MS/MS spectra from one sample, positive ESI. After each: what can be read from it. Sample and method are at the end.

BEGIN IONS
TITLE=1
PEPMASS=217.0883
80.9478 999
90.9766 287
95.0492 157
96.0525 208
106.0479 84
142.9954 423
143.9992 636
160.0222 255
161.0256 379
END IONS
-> Mass differences fit C4H8 to 161.0256. By mass alone: 95.0492 C6H7O+. Formula: undetermined. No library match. tR 2.8 min. Energy setting: 30.

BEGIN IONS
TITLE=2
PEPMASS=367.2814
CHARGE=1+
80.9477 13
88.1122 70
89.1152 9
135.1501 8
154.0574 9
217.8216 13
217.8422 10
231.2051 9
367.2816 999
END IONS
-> Composition C20H40NaO4+; not identified further. This ion alone may not settle the call. tR 2.8 min. Energy setting: 30.

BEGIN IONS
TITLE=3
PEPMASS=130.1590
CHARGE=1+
74.0964 116 C4H12N+ loss of C4H8
88.1121 501 C5H14N+ loss of C3H6
130.1590 999 C8H20N+ (precursor)
END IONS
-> Composition C8H20N+; not identified further. (p = 1.00). tR 2.9 min. Energy setting: 30.

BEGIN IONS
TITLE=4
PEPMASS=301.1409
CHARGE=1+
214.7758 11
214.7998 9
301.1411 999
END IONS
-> Composition C16H22NaO4+; not identified further. This ion alone may not settle the call. tR 2.9 min. Energy setting: 30.

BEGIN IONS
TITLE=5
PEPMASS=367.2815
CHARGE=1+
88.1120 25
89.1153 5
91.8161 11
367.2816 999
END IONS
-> Composition C20H40NaO4+; not identified further. This ion alone may not settle the call. tR 2.9 min. Energy setting: 30.

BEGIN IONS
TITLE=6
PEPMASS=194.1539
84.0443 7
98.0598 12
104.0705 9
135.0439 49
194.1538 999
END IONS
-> Composition C12H20NO+; not identified further. May be an in-source fragment. tR 2.9 min. Energy setting: 30.

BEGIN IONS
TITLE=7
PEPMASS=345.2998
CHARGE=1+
71.0856 654 C5H11+
81.0699 388 C6H9+
83.0855 327 C6H11+
85.1012 517 C6H13+
95.0856 628 C7H11+
97.1012 314 C7H13+
109.1012 413 C8H13+
123.1168 188 C9H15+
253.2524 311 C17H33O+ loss of C3H8O3
327.2891 999 C20H39O3+ loss of H2O
END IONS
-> Likely the lipid MG 17:0 (C20H40O4, [M+H]+). (p = 0.76). tR 3.0 min. Energy setting: 30.

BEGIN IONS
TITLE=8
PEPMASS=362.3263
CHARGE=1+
71.0855 226 C5H11+
81.0698 138 C6H9+
83.0856 132 C6H11+
85.1011 183 C6H13+
95.0857 268 C7H11+
97.1015 130 C7H13+
109.1014 151 C8H13+
123.1168 84 C9H15+
253.2524 372 C17H33O+
327.2893 999 C20H39O3+ loss of H2O + NH3
END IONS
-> Likely the lipid MG 17:0 (C20H40O4, [M+NH4]+). (p = 0.79). tR 3.0 min. Energy setting: 30.

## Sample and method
Species: Homo sapiens
Acquired on: Thermo Q Exactive HF hybrid Orbitrap
This injection: method: reversed phase C18, positive mode; time: 6 days; genotype: HADHA mutant; treatment: fatty acid supplementation; mass range: lowmz; material: iPSC-derived cardiomyocytes
Data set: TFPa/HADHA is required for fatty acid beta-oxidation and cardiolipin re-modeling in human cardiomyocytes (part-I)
